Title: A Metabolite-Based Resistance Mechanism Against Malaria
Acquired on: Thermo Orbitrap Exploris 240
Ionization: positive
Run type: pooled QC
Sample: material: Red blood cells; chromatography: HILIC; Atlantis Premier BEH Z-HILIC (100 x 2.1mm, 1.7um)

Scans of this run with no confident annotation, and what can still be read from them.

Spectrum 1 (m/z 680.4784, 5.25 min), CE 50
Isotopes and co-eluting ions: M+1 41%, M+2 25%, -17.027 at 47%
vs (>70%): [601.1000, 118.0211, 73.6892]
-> Ion formula probably C42H67NO4P+. This ion alone may not settle the call. Much of the strong signal is not assigned to this ion.

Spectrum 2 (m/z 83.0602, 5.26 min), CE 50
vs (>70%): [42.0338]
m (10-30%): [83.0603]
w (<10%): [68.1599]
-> The ion is C4H7N2+. A better scan would help confirm this.
Fragment ions: 42.0338 C2H4N+ | 83.0603 C4H7N2+ (precursor)

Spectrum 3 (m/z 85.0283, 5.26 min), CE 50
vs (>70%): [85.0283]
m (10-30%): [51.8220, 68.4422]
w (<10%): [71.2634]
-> The ion is C4H5O2+. A better scan would help confirm this.
